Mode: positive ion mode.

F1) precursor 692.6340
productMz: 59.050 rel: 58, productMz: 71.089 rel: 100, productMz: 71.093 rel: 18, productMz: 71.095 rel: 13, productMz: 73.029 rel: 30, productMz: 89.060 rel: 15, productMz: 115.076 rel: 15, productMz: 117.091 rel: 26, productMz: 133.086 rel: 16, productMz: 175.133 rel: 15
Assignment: Ion formula probably C47H82NO2+. Much of the strong signal is not assigned to this ion. Elutes at 783 s. CE 20.

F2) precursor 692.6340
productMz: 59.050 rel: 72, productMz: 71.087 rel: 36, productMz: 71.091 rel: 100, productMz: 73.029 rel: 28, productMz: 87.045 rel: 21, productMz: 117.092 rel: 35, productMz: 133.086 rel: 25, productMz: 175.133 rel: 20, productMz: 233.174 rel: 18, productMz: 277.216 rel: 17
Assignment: Ion formula probably C47H82NO2+. Estimated probability 0.71. Elutes at 835 s. CE 20.
Peak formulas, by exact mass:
- 277.216 = C18H29O2+
- 117.092 = C6H13O2+
- 87.045 = C4H7O2+
- 73.029 = C3H5O2+
- 71.087 = C5H11+
- 59.050 = C3H7O+

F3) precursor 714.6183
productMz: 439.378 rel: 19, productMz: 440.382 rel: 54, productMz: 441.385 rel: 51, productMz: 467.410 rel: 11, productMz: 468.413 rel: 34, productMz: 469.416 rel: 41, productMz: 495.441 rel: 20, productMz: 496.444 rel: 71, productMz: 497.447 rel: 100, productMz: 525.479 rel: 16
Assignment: Ion formula probably C47H81NNaO2+. Another ion of the same compound would help confirm this. Much of the strong signal is not assigned to this ion. Elutes at 842 s. CE 20.

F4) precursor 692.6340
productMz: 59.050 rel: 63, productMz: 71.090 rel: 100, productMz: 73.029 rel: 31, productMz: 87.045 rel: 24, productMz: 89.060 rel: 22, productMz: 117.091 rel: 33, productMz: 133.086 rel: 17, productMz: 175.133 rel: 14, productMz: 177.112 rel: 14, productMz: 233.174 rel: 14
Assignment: Ion formula probably C47H82NO2+. This scan alone may not settle the call. Estimated probability 0.69. Elutes at 903 s. CE 20.
Peak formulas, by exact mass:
- 117.091 = C6H13O2+
- 87.045 = C4H7O2+
- 73.029 = C3H5O2+
- 59.050 = C3H7O+

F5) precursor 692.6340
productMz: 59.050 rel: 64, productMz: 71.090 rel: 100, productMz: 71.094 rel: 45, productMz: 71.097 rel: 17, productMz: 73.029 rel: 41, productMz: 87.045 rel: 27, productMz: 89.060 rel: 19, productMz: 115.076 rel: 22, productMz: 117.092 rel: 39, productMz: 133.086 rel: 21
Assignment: Ion formula probably C47H82NO2+. Elutes at 937 s. CE 20.

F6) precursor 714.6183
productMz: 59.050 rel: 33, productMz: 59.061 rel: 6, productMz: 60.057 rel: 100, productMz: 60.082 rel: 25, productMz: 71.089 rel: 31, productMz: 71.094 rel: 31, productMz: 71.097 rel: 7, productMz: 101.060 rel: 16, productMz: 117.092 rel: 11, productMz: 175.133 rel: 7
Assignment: Ion formula probably C47H81NNaO2+. Another ion of the same compound would help confirm this. Estimated probability 0.66. Elutes at 946 s. CE 20.
Peak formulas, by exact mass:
- 117.092 = C6H13O2+
- 101.060 = C5H9O2+
- 60.082 = C3H10N+
- 59.050 = C3H7O+

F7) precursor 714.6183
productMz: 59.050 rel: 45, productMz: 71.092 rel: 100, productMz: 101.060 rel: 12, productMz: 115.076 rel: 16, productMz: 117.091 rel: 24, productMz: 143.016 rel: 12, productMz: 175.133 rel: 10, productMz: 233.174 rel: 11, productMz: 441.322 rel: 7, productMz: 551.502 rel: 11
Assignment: Ion formula probably C47H81NNaO2+. Another ion of the same compound would help confirm this. Estimated probability 0.56. Elutes at 980 s. CE 20.
Peak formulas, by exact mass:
- 117.091 = C6H13O2+
- 115.076 = C6H11O2+
- 101.060 = C5H9O2+
- 59.050 = C3H7O+

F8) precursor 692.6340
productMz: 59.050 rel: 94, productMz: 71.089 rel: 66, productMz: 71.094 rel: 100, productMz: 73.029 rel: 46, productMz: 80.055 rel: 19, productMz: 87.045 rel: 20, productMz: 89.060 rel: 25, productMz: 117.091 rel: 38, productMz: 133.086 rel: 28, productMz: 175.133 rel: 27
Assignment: Ion formula probably C47H82NO2+. Much of the strong signal is not assigned to this ion. Elutes at 989 s. CE 20.

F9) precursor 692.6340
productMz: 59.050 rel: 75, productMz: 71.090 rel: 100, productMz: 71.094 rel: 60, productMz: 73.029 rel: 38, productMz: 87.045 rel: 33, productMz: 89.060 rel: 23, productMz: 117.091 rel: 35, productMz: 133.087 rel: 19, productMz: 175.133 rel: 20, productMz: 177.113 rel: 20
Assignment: Ion formula probably C47H82NO2+. This scan alone may not settle the call. Much of the strong signal is not assigned to this ion. Elutes at 1023 s. CE 20.

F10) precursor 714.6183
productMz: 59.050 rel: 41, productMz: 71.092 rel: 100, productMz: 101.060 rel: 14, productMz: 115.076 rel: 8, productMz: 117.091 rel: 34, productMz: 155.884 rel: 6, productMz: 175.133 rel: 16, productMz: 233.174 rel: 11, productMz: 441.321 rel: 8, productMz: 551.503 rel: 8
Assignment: Ion formula probably C47H81NNaO2+. Another ion of the same compound would help confirm this. Estimated probability 0.53. Elutes at 1049 s. CE 20.
Peak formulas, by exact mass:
- 117.091 = C6H13O2+
- 115.076 = C6H11O2+
- 101.060 = C5H9O2+
- 59.050 = C3H7O+

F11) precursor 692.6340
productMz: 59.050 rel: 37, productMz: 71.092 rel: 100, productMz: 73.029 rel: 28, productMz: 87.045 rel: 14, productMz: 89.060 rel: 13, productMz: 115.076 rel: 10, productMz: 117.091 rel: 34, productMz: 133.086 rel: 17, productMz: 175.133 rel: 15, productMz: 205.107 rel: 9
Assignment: Ion formula probably C47H82NO2+. This scan alone may not settle the call. Estimated probability 0.69. Elutes at 1057 s. CE 20.
Peak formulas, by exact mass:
- 117.091 = C6H13O2+
- 115.076 = C6H11O2+
- 87.045 = C4H7O2+
- 73.029 = C3H5O2+
- 59.050 = C3H7O+

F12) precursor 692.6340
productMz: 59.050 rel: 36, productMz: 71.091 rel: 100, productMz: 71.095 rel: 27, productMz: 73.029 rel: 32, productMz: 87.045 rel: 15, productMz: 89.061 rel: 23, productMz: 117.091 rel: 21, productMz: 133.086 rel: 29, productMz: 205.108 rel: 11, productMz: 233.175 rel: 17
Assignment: Ion formula probably C47H82NO2+. This scan alone may not settle the call. Much of the strong signal is not assigned to this ion. Elutes at 1143 s. CE 20.

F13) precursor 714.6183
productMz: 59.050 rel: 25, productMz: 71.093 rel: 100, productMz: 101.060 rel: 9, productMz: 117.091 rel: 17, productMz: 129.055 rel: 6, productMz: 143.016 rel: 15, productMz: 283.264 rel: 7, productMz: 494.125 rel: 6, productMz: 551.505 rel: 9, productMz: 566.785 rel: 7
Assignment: Ion formula probably C47H81NNaO2+. Another ion of the same compound would help confirm this. Much of the strong signal is not assigned to this ion. Elutes at 1151 s. CE 20.

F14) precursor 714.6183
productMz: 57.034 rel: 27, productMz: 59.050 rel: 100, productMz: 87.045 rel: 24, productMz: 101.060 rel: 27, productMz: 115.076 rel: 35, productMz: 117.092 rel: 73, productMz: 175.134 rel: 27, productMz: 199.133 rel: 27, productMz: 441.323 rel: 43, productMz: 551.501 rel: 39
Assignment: Ion formula probably C47H81NNaO2+. Another ion of the same compound would help confirm this. Estimated probability 0.59. Elutes at 1193 s. CE 20.
Peak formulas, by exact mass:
- 117.092 = C6H13O2+
- 115.076 = C6H11O2+
- 101.060 = C5H9O2+
- 87.045 = C4H7O2+
- 59.050 = C3H7O+
- 57.034 = C3H5O+

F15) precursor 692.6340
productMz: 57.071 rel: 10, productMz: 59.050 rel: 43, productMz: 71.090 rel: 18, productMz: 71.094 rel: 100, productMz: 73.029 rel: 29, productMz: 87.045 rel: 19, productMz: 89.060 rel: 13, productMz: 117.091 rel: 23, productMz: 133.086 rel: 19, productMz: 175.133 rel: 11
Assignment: Ion formula probably C47H82NO2+. This scan alone may not settle the call. Elutes at 1194 s. CE 20.

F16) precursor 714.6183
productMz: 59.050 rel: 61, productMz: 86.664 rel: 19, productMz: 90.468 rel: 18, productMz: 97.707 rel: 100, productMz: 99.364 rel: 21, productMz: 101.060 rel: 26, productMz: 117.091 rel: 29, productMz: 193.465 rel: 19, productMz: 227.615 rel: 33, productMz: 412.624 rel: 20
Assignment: Ion formula probably C47H81NNaO2+. Another ion of the same compound would help confirm this. Much of the strong signal is not assigned to this ion. Elutes at 1212 s. CE 20.

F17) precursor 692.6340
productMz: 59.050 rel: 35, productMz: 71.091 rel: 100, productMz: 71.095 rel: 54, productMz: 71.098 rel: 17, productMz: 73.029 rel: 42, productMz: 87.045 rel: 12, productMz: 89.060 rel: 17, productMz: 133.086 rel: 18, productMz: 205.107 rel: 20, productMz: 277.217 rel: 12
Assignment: Ion formula probably C47H82NO2+. This scan alone may not settle the call. Much of the strong signal is not assigned to this ion. Elutes at 1263 s. CE 20.

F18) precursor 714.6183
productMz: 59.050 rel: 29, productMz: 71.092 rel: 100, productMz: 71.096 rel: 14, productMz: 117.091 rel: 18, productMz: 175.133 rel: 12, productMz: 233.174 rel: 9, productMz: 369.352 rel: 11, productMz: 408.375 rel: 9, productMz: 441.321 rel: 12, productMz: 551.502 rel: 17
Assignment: Ion formula probably C49H80NO2+. This scan alone may not settle the call. Much of the strong signal is not assigned to this ion. Elutes at 1271 s. CE 20.

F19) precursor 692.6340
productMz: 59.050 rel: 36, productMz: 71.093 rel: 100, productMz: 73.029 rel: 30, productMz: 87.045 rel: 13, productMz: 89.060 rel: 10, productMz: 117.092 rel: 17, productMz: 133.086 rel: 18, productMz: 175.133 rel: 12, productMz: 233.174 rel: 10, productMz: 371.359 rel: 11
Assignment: Ion formula probably C47H82NO2+. This scan alone may not settle the call. Much of the strong signal is not assigned to this ion. Elutes at 1297 s. CE 20.

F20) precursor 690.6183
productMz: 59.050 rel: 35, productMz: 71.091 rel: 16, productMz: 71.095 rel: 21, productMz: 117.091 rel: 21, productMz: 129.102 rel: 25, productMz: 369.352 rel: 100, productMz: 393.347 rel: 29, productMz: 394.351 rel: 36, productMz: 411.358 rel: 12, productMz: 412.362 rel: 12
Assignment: Probably CE 20:4, C47H76O2, as [M+NH4]+. Much of the strong signal is not assigned to this ion. Elutes at 1299 s. CE 20.

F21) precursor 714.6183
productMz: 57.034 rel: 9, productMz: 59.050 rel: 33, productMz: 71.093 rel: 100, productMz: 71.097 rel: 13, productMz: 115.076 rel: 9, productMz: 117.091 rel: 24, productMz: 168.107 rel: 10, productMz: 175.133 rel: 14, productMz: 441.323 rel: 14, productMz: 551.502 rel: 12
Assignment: Ion formula probably C47H81NNaO2+. Another ion of the same compound would help confirm this. Much of the strong signal is not assigned to this ion. Elutes at 1323 s. CE 20.

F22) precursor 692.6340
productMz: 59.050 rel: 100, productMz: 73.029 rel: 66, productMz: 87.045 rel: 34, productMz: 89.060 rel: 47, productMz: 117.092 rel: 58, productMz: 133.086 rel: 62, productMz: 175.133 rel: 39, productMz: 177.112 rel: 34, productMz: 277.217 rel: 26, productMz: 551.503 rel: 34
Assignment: Ion formula probably C47H82NO2+. Estimated probability 0.56. Elutes at 1324 s. CE 20.
Peak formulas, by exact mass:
- 277.217 = C18H29O2+
- 117.092 = C6H13O2+
- 87.045 = C4H7O2+
- 73.029 = C3H5O2+
- 59.050 = C3H7O+

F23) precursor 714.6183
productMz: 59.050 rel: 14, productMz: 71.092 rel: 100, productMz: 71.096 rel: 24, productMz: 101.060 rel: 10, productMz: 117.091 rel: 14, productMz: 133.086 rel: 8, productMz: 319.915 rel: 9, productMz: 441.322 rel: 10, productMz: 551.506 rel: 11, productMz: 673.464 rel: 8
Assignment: Ion formula probably C47H81NNaO2+. Another ion of the same compound would help confirm this. Much of the strong signal is not assigned to this ion. Elutes at 1357 s. CE 20.

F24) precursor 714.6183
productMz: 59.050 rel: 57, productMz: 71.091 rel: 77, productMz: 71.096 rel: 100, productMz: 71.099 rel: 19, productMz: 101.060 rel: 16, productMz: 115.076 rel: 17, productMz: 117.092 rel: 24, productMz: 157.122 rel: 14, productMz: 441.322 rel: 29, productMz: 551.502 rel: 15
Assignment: Ion formula probably C47H81NNaO2+. Another ion of the same compound would help confirm this. Much of the strong signal is not assigned to this ion. Elutes at 1391 s. CE 20.

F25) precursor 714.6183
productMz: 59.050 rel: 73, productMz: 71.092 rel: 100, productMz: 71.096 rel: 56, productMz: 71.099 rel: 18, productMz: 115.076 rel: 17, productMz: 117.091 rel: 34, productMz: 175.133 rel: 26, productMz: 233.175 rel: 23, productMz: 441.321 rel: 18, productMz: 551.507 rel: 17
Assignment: Ion formula probably C47H81NNaO2+. Another ion of the same compound would help confirm this. Estimated probability 0.83. Elutes at 1425 s. CE 20.
Peak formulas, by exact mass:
- 117.091 = C6H13O2+
- 115.076 = C6H11O2+
- 59.050 = C3H7O+

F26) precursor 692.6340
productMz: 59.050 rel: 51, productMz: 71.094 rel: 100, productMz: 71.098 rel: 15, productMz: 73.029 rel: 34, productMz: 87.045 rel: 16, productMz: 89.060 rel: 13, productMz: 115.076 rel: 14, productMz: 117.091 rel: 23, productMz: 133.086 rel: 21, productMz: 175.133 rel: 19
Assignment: Ion formula probably C47H82NO2+. This scan alone may not settle the call. Estimated probability 0.85. Elutes at 1434 s. CE 20.
Peak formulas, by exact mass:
- 117.091 = C6H13O2+
- 115.076 = C6H11O2+
- 87.045 = C4H7O2+
- 73.029 = C3H5O2+
- 59.050 = C3H7O+

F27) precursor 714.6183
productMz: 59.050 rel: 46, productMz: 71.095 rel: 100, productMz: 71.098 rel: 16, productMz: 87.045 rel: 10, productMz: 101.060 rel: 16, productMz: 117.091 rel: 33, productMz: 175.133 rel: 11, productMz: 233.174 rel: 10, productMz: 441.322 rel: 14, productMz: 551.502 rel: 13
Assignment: Ion formula probably C47H81NNaO2+. Another ion of the same compound would help confirm this. Much of the strong signal is not assigned to this ion. Elutes at 1494 s. CE 20.

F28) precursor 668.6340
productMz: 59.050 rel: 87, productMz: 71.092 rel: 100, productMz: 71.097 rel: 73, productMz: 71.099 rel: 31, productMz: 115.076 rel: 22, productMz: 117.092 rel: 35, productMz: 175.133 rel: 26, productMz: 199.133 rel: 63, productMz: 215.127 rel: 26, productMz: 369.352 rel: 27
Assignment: The ion is C45H82NO2+. This scan alone may not settle the call. Much of the strong signal is not assigned to this ion. Elutes at 1498 s. CE 20.

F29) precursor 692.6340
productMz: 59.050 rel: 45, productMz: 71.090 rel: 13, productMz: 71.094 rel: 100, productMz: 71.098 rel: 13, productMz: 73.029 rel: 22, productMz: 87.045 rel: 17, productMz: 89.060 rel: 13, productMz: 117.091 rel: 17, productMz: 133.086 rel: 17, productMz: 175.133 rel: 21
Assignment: Ion formula probably C47H82NO2+. This scan alone may not settle the call. Much of the strong signal is not assigned to this ion. Elutes at 1502 s. CE 20.

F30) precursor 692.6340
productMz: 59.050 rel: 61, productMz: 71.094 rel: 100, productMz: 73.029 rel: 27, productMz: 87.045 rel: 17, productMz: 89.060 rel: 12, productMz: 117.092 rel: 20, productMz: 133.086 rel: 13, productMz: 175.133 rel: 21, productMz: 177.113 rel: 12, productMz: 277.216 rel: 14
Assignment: Ion formula probably C47H82NO2+. This scan alone may not settle the call. Estimated probability 0.69. Elutes at 1554 s. CE 20.
Peak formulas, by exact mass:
- 277.216 = C18H29O2+
- 117.092 = C6H13O2+
- 87.045 = C4H7O2+
- 73.029 = C3H5O2+
- 59.050 = C3H7O+

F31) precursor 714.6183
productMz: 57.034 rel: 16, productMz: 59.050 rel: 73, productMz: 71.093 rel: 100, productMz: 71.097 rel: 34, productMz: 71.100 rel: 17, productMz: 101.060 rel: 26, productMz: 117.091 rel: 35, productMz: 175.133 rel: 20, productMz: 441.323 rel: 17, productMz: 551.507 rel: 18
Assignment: Ion formula probably C47H81NNaO2+. Another ion of the same compound would help confirm this. Estimated probability 0.67. Elutes at 1562 s. CE 20.
Peak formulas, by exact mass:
- 117.091 = C6H13O2+
- 101.060 = C5H9O2+
- 59.050 = C3H7O+
- 57.034 = C3H5O+

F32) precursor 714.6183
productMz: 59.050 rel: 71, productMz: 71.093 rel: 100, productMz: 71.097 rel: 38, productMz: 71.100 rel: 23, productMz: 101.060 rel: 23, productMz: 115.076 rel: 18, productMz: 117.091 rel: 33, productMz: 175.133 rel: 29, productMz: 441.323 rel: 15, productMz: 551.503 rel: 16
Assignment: Ion formula probably C47H81NNaO2+. Another ion of the same compound would help confirm this. Estimated probability 0.64. Elutes at 1596 s. CE 20.
Peak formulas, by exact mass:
- 117.091 = C6H13O2+
- 115.076 = C6H11O2+
- 101.060 = C5H9O2+
- 59.050 = C3H7O+

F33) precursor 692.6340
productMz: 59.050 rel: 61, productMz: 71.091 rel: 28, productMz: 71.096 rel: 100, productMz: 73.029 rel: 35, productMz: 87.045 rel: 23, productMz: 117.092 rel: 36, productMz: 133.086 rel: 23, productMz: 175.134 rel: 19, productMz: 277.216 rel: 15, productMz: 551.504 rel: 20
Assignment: Ion formula probably C47H82NO2+. This scan alone may not settle the call. Estimated probability 0.69. Elutes at 1622 s. CE 20.
Peak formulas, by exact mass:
- 277.216 = C18H29O2+
- 117.092 = C6H13O2+
- 87.045 = C4H7O2+
- 73.029 = C3H5O2+
- 59.050 = C3H7O+

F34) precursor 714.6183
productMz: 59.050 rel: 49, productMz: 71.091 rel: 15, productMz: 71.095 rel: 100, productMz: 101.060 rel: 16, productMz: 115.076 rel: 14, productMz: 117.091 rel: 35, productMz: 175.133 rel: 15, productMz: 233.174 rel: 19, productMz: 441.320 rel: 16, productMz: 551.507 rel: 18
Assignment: Ion formula probably C47H81NNaO2+. Another ion of the same compound would help confirm this. Estimated probability 0.58. Elutes at 1699 s. CE 20.
Peak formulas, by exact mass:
- 117.091 = C6H13O2+
- 115.076 = C6H11O2+
- 101.060 = C5H9O2+
- 59.050 = C3H7O+

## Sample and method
Sample origin: Homo sapiens
Mass spectrometer: Thermo Q Exactive Plus Orbitrap
Material: adipose tissue
Clinical group: obese
Sample: depot location: Visceral
Title: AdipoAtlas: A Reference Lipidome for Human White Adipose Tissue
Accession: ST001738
